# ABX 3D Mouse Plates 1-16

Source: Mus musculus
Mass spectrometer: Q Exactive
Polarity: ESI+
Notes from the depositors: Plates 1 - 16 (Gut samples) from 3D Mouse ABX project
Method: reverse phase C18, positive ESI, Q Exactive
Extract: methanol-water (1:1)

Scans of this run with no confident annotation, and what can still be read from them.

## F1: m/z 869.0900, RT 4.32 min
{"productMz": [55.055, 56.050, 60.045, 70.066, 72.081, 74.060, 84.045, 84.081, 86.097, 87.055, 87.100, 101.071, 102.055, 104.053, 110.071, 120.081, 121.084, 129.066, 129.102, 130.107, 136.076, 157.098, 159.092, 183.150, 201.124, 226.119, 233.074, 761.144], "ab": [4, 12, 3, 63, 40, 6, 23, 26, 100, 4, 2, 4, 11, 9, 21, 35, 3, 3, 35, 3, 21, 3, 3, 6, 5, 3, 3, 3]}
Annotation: Low-mass fragments fit 136.076 C8H10NO+, 129.102 C6H13N2O+, 120.081 C8H10N+, 110.071 C5H8N3+, 102.055 C4H8NO2+, 86.097 C5H12N+, 84.081 C5H10N+, 84.045 C4H6NO+, 74.060 C3H8NO+, 72.081 C4H10N+, 70.066 C4H8N+, 56.050 C3H6N+. Commonly read as 136.076 (tyrosine immonium), 120.081 (phenylalanine immonium), 110.071 (histidine immonium), though other structures fit. No confident formula. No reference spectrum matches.

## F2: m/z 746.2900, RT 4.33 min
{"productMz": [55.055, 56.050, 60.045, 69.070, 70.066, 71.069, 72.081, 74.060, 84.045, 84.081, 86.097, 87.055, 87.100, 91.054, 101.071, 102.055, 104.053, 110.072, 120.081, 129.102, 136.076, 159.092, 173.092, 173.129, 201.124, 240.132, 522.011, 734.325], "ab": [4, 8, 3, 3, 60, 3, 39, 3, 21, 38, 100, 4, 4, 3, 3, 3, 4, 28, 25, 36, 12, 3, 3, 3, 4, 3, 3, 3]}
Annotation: Low-mass fragments fit 136.076 C8H10NO+, 129.102 C6H13N2O+, 120.081 C8H10N+, 110.072 C5H8N3+, 86.097 C5H12N+, 84.081 C5H10N+, 84.045 C4H6NO+, 72.081 C4H10N+, 70.066 C4H8N+, 56.050 C3H6N+. Commonly read as 120.081 (phenylalanine immonium), 110.072 (histidine immonium), 86.097 (leucine or isoleucine immonium), though other structures fit. No confident formula. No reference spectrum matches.

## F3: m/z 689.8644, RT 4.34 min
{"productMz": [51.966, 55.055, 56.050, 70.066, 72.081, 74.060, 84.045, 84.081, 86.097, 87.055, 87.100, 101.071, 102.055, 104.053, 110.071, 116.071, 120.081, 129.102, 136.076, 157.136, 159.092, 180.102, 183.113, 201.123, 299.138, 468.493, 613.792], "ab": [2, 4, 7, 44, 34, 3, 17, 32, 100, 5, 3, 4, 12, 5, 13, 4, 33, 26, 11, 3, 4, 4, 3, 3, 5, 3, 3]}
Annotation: Low-mass fragments fit 136.076 C8H10NO+, 129.102 C6H13N2O+, 120.081 C8H10N+, 110.071 C5H8N3+, 102.055 C4H8NO2+, 87.055 C3H7N2O+, 86.097 C5H12N+, 84.081 C5H10N+, 84.045 C4H6NO+, 72.081 C4H10N+, 70.066 C4H8N+, 56.050 C3H6N+. Commonly read as 120.081 (phenylalanine immonium), 86.097 (leucine or isoleucine immonium), 84.081 (lysine or pipecolate immonium), though other structures fit. No confident formula. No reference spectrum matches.

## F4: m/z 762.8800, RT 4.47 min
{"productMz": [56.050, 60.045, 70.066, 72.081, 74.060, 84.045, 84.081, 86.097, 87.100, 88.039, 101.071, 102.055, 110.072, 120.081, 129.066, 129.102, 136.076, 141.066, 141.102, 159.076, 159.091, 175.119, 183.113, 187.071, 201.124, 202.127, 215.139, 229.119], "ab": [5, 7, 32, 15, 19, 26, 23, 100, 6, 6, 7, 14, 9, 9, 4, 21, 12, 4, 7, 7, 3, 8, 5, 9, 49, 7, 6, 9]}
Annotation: Low-mass fragments fit 159.076 C6H11N2O3+, 141.102 C7H13N2O+, 136.076 C8H10NO+, 129.102 C6H13N2O+, 120.081 C8H10N+, 110.072 C5H8N3+, 102.055 C4H8NO2+, 101.071 C4H9N2O+, 88.039 C3H6NO2+, 86.097 C5H12N+, 84.081 C5H10N+, 84.045 C4H6NO+, 74.060 C3H8NO+, 72.081 C4H10N+, 70.066 C4H8N+, 60.045 C2H6NO+, 56.050 C3H6N+. Commonly read as 86.097 (leucine or isoleucine immonium), 84.081 (lysine or pipecolate immonium), 84.045 (glutamate or glutamine fragment), though other structures fit. No confident formula. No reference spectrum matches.

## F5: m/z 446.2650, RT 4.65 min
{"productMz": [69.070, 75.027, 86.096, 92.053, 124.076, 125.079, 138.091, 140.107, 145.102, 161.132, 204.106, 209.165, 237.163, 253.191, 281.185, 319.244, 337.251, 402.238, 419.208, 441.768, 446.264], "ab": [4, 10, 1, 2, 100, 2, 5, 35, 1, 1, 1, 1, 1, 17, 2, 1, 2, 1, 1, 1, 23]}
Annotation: Low-mass fragments fit 140.107 C8H14NO+, 124.076 C7H10NO+. Candidate ion formulas, none certain: C24H36N3O5+, score 0.34. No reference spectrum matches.

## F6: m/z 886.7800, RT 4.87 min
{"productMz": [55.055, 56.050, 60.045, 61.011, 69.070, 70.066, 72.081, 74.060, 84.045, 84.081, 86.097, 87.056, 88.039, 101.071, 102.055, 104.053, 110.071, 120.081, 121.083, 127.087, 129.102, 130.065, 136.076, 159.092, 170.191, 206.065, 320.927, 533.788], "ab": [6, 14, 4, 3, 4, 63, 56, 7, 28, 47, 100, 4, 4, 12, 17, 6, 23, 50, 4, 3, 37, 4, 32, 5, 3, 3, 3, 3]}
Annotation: Low-mass fragments fit 136.076 C8H10NO+, 129.102 C6H13N2O+, 120.081 C8H10N+, 110.071 C5H8N3+, 102.055 C4H8NO2+, 101.071 C4H9N2O+, 86.097 C5H12N+, 84.081 C5H10N+, 84.045 C4H6NO+, 74.060 C3H8NO+, 72.081 C4H10N+, 70.066 C4H8N+, 56.050 C3H6N+, 55.055 C4H7+. Commonly read as 136.076 (tyrosine immonium), 120.081 (phenylalanine immonium), 110.071 (histidine immonium), though other structures fit. No confident formula. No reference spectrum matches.

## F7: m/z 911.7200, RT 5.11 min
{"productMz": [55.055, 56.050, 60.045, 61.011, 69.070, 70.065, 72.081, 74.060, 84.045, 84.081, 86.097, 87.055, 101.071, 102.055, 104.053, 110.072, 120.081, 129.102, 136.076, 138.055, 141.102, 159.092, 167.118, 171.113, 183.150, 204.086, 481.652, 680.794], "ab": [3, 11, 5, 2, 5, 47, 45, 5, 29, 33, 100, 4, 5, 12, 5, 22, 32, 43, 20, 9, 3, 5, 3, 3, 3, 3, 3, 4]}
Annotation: Low-mass fragments fit 136.076 C8H10NO+, 120.081 C8H10N+, 102.055 C4H8NO2+, 101.071 C4H9N2O+, 86.097 C5H12N+, 84.081 C5H10N+, 84.045 C4H6NO+, 72.081 C4H10N+, 70.065 C4H8N+, 56.050 C3H6N+. Commonly read as 136.076 (tyrosine immonium), 120.081 (phenylalanine immonium), 86.097 (leucine or isoleucine immonium), though other structures fit. No confident formula. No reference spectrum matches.

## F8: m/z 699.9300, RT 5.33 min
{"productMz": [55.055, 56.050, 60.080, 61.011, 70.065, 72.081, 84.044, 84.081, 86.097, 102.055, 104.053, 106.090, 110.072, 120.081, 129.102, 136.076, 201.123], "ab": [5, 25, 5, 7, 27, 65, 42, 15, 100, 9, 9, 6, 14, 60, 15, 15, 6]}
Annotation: Low-mass fragments fit 120.081 C8H10N+, 110.072 C5H8N3+, 102.055 C4H8NO2+, 86.097 C5H12N+, 84.081 C5H10N+, 84.044 C4H6NO+, 72.081 C4H10N+, 70.065 C4H8N+, 56.050 C3H6N+, 55.055 C4H7+. Commonly read as 120.081 (phenylalanine immonium), 86.097 (leucine or isoleucine immonium), 84.044 (glutamate or glutamine fragment), though other structures fit. No confident formula. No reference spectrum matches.

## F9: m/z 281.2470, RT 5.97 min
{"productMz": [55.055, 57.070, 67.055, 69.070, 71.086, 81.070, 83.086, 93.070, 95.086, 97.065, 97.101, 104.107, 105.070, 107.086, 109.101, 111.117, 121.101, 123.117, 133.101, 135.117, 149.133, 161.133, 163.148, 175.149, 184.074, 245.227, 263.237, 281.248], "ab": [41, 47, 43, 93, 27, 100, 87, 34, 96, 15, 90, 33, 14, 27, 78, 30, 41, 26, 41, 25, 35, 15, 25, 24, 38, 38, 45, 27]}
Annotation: Mass differences fit H2O to 263.237, 2 H2O to 245.227. Low-mass fragments fit 163.148 C12H19+, 149.133 C11H17+, 135.117 C10H15+, 123.117 C9H15+, 121.101 C9H13+, 111.117 C8H15+, 109.101 C8H13+, 107.086 C8H11+, 97.101 C7H13+, 97.065 C6H9O+, 95.086 C7H11+, 93.070 C7H9+, 83.086 C6H11+, 81.070 C6H9+, 71.086 C5H11+, 69.070 C5H9+, 67.055 C5H7+, 57.070 C4H9+, 55.055 C4H7+. No confident formula. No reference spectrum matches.

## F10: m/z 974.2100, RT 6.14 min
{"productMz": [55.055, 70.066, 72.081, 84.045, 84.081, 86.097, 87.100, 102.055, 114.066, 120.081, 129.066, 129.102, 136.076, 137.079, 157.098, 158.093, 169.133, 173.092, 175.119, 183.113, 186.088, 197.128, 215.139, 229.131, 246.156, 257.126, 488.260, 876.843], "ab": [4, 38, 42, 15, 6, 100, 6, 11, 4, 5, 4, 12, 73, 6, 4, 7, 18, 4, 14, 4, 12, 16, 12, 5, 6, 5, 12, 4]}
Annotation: Low-mass fragments fit 136.076 C8H10NO+, 102.055 C4H8NO2+, 86.097 C5H12N+, 84.081 C5H10N+, 84.045 C4H6NO+, 72.081 C4H10N+, 70.066 C4H8N+. Commonly read as 136.076 (tyrosine immonium), 86.097 (leucine or isoleucine immonium), 70.066 (proline immonium), though other structures fit. No confident formula. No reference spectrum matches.
